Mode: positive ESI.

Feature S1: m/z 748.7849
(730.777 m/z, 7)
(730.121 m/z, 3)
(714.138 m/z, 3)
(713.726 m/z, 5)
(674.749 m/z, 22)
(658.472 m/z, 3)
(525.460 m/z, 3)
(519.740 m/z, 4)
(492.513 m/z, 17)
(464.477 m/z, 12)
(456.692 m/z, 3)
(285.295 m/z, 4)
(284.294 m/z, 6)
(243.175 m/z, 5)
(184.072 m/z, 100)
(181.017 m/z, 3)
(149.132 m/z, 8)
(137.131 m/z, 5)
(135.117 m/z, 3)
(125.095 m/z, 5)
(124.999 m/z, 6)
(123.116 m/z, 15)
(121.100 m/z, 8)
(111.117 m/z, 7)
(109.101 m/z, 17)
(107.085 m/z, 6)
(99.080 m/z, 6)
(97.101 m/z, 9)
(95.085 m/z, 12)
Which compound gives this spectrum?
Fragments with one fitting formula: 149.132 C11H17+, 137.131 C10H17+, 123.116 C9H15+, 121.100 C9H13+, 111.117 C8H15+, 109.101 C8H13+, 107.085 C8H11+, 99.080 C6H11O+, 97.101 C7H13+, 95.085 C7H11+. tR 4282 s.

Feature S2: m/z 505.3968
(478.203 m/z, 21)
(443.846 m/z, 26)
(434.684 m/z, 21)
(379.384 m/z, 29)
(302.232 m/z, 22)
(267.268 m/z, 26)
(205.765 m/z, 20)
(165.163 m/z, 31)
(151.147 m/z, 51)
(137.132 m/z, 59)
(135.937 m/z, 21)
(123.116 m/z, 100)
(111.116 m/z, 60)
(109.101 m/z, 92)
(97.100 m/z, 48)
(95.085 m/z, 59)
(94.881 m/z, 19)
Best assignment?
Ranked ion formulas (unconfirmed): C30H53N2O4+, score 0.76. The first would be C30H52N2O4 as [M+H]+. If C30H53N2O4+: fragment formulas: 302.232 C16H32NO4+, 165.163 C12H21+, 151.147 C11H19+, 137.132 C10H17+, 123.116 C9H15+, 111.116 C8H15+, 109.101 C8H13+, 97.100 C7H13+, 95.085 C7H11+. tR 4283 s.

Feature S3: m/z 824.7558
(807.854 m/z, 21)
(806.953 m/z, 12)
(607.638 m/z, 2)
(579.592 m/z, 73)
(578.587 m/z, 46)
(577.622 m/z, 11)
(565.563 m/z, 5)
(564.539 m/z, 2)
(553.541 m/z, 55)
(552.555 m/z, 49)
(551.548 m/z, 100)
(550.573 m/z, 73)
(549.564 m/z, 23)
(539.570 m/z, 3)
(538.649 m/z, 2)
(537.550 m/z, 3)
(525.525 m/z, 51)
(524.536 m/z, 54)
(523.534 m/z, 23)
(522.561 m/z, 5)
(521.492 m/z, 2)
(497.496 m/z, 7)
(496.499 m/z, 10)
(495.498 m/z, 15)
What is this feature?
Ion formula probably C51H100NO6+. What was isolated is the M+2 isotope of that ion. tR 4287 s.

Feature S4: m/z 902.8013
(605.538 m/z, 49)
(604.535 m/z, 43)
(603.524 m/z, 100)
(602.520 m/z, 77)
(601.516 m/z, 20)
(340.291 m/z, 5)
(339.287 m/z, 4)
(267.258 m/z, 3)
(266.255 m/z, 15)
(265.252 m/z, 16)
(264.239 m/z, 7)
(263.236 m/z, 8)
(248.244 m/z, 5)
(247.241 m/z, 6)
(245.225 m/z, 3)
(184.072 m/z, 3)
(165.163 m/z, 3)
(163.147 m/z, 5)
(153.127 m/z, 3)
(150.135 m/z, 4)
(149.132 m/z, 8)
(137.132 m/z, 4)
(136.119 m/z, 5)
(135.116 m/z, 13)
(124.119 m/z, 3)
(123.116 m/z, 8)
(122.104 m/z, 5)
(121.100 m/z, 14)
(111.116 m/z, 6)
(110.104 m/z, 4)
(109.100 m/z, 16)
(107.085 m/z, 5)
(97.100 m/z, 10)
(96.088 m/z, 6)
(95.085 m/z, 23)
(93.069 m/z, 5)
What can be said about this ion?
Fragments with one fitting formula: 149.132 C11H17+, 135.116 C10H15+, 123.116 C9H15+, 121.100 C9H13+, 111.116 C8H15+, 109.100 C8H13+, 97.100 C7H13+, 95.085 C7H11+. tR 4290 s.

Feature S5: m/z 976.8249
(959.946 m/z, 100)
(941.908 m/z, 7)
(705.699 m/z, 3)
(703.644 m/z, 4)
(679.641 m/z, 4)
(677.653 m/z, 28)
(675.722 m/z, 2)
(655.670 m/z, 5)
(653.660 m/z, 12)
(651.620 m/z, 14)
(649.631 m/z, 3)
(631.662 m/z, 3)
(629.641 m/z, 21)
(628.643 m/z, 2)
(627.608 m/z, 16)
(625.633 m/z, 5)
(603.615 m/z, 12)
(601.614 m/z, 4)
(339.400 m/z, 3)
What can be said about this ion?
Ion formula probably C63H110NO6+. tR 4292 s.

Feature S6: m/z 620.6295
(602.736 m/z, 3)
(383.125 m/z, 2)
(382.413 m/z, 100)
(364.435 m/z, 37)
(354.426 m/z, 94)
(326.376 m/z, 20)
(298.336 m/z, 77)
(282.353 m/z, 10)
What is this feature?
Ion formula probably C41H82NO2+. Some main peaks are unassigned, so the spectrum may be mixed. tR 4300 s.

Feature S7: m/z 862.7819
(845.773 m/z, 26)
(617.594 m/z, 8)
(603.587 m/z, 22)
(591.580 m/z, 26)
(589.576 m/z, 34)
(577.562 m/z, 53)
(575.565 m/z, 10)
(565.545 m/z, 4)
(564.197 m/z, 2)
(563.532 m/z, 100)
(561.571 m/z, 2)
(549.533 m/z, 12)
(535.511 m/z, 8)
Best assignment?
Ion formula probably C54H104NO6+. This scan alone may not settle the call. tR 4306 s.

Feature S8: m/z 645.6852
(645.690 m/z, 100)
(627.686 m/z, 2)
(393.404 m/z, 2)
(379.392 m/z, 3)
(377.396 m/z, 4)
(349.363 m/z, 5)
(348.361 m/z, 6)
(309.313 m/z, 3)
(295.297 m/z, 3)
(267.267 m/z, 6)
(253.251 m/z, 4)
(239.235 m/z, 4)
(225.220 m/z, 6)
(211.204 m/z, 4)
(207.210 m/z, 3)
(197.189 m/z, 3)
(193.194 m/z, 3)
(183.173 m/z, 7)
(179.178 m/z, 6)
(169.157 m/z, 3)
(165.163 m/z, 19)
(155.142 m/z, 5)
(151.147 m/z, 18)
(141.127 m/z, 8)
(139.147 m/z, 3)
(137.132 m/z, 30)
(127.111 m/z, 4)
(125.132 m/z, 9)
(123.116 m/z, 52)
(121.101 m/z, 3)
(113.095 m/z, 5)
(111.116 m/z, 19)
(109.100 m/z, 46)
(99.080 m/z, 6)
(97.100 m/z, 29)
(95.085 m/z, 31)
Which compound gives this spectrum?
Ranked ion formulas (unconfirmed): C45H89O+, score 0.67. The first would be C45H88O as [M+H]+. If C45H89O+: main product ions: 379.392 C26H51O+, 309.313 C21H41O+, 295.297 C20H39O+, 267.267 C18H35O+, 253.251 C17H33O+, 239.235 C16H31O+, 225.220 C15H29O+, 211.204 C14H27O+, 207.210 C15H27+, 197.189 C13H25O+, 193.194 C14H25+, 183.173 C12H23O+, 179.178 C13H23+, 165.163 C12H21+, 155.142 C10H19O+, 151.147 C11H19+, 141.127 C9H17O+, 139.147 C10H19+, 137.132 C10H17+, 127.111 C8H15O+, 125.132 C9H17+, 123.116 C9H15+, 121.101 C9H13+, 113.095 C7H13O+, 111.116 C8H15+, 109.100 C8H13+, 99.080 C6H11O+, 97.100 C7H13+, 95.085 C7H11+. tR 4307 s.

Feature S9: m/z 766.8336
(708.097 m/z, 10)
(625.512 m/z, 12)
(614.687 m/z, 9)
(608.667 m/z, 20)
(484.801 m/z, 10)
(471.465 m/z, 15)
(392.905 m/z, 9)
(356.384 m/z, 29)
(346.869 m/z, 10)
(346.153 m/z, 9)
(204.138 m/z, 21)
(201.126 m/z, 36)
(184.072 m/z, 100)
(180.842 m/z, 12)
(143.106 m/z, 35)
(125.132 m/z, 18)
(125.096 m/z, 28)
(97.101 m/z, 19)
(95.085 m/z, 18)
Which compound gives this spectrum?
Fragments with one fitting formula: 143.106 C8H15O2+, 125.132 C9H17+, 125.096 C8H13O+, 97.101 C7H13+, 95.085 C7H11+. tR 4310 s.

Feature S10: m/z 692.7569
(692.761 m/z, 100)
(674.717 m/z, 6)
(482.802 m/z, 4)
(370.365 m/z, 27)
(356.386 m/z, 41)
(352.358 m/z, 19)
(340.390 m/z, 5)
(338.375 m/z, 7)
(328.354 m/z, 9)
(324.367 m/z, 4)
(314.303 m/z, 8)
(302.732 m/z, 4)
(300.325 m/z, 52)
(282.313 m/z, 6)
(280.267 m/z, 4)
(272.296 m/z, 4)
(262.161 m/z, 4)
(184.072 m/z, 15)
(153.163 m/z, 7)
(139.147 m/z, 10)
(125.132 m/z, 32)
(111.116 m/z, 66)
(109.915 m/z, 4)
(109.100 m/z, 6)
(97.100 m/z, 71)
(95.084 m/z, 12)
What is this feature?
Likely inorganic or metal-containing ion. This scan alone may not settle the call. tR 4316 s.

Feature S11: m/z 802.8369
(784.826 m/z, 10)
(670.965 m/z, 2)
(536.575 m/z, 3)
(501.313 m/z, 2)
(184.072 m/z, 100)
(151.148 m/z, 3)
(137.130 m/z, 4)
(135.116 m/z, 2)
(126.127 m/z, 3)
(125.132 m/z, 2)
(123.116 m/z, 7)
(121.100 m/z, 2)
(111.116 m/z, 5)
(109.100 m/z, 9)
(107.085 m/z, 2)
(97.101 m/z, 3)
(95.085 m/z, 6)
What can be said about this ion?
Fragments with one fitting formula: 123.116 C9H15+, 111.116 C8H15+, 109.100 C8H13+, 95.085 C7H11+. tR 4320 s.

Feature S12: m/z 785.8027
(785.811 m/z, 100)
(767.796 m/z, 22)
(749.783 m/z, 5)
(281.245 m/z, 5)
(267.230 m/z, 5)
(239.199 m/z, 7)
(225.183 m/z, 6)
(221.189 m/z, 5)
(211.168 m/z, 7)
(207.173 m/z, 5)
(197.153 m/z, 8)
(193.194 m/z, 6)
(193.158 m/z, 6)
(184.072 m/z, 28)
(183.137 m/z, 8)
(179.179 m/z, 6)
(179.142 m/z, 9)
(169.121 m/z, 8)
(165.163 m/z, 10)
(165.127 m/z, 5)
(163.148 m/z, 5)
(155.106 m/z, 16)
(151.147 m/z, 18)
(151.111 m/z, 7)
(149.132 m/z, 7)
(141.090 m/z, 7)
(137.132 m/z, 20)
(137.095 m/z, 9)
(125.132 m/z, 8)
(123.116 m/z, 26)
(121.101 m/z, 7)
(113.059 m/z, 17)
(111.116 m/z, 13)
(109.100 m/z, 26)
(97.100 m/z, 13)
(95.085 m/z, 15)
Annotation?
Precursor loses 2 H2O to 749.783. Fragments with one fitting formula: 169.121 C10H17O2+, 165.163 C12H21+, 165.127 C11H17O+, 163.148 C12H19+, 155.106 C9H15O2+, 151.147 C11H19+, 151.111 C10H15O+, 149.132 C11H17+, 141.090 C8H13O2+, 137.132 C10H17+, 137.095 C9H13O+, 125.132 C9H17+, 123.116 C9H15+, 121.101 C9H13+, 113.059 C6H9O2+, 111.116 C8H15+, 109.100 C8H13+, 97.100 C7H13+, 95.085 C7H11+. tR 4321 s.

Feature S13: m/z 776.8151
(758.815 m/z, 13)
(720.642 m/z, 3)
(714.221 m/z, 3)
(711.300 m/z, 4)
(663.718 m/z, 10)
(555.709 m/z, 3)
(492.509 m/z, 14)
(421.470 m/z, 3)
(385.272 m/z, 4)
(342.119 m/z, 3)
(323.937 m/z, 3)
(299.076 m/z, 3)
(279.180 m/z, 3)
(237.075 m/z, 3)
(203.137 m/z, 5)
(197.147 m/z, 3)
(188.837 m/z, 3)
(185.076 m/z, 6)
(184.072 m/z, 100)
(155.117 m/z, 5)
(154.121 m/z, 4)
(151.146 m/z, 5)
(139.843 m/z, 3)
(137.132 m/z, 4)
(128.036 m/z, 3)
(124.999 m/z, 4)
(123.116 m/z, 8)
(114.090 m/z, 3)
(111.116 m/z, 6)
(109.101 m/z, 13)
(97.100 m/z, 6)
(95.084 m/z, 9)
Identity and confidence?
Fragments with one fitting formula: 123.116 C9H15+, 111.116 C8H15+, 109.101 C8H13+, 97.100 C7H13+, 95.084 C7H11+. tR 4323 s.

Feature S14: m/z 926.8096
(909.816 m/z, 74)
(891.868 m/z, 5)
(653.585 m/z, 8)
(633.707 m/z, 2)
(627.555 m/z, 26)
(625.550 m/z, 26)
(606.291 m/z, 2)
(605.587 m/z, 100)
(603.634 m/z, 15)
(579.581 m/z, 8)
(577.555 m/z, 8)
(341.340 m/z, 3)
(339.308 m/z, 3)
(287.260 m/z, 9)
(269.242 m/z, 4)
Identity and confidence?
Ion formula probably C59H108NO6+. tR 4327 s.
Peaks: m/z 579.581 C42H75+; m/z 605.587 C43H75N+•; m/z 625.550 C42H73O3+; m/z 627.555 C41H73NO3+•; m/z 653.585 C44H77O3+

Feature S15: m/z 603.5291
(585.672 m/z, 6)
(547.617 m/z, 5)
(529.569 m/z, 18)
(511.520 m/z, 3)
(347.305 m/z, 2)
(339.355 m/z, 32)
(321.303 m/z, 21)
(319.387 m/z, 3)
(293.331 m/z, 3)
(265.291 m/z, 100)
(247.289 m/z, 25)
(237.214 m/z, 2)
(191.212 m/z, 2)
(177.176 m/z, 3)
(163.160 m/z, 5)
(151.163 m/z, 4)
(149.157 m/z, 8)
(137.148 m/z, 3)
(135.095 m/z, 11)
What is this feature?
Ion formula probably C39H71O4+. This scan alone may not settle the call. tR 4331 s.

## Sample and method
Sample origin: Homo sapiens
Instrument: LTQ Orbitrap Velos
Extract: MPLEx chloroform phase (lipids)
Time: 24 h
Material: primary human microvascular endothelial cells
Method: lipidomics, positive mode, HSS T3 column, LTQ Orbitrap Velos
Treatment: mock infection
Project: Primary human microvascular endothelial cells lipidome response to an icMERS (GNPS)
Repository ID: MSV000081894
